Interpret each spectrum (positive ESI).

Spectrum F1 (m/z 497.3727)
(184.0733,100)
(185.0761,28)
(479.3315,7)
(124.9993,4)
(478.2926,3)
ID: Tentative formulas, best first: C24H54N2O6P+, score 0.09. RT 88 s.

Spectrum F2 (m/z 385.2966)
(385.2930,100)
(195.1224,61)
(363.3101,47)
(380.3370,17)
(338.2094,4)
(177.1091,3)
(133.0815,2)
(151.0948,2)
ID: Likely 3,6,9,12-Tetraoxatetracosan-1-ol, CCCCCCCCCCCCOCCOCCOCCOCCO or a close isomer (C20H42O5, [M+Na]+). RT 108 s.

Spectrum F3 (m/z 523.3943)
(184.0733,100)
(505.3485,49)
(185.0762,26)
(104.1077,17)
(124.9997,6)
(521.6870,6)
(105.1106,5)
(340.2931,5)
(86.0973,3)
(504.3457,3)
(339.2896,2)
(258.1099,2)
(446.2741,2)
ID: Ion formula probably C27H57NO6P+. The selected precursor is its M+1 isotope peak. RT 109 s.

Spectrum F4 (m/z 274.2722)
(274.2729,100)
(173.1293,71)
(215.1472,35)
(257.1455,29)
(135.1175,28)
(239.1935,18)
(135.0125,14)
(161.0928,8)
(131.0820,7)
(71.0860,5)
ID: Fragments with one fitting formula: 71.0860 C5H11+. RT 134 s.

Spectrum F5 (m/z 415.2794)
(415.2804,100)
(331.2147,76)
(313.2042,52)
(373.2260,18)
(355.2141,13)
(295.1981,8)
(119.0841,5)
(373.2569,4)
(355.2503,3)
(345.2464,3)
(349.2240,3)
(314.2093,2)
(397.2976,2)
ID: Tentative formulas, best first: C21H39N2O6+, score 0.13. RT 134 s.

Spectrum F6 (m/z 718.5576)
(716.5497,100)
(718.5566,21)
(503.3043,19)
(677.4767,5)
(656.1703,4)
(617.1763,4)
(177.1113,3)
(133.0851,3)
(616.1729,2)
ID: Tentative formulas, best first: C43H76NO7+, score 0.09. RT 135 s.

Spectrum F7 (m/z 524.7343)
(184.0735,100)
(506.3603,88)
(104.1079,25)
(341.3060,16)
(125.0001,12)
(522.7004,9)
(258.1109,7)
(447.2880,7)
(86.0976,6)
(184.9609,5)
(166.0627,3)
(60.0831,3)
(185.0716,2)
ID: Fragments with one fitting formula: 104.1079 C5H14NO+, 86.0976 C5H12N+. Often a marker: 104.1079 (choline); isomers are possible. RT 142 s.

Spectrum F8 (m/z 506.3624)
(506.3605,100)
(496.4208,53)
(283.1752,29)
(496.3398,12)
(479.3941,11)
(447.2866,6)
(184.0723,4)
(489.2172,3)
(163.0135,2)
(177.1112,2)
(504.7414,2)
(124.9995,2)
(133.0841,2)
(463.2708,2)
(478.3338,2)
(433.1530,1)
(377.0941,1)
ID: Neutral losses: C3H9N to 447.2866. Ion formula probably C26H53NO6P+. This spectrum alone may not be enough to confirm it. RT 150 s.

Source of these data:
Sample origin: Mus musculus
Study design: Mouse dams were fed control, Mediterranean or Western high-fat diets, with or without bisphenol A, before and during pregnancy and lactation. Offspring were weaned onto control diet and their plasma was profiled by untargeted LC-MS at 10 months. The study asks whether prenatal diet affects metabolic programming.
Run details: time: 10 months; treatment: maternal Western high-fat diet, no BPA; material: plasma
Study: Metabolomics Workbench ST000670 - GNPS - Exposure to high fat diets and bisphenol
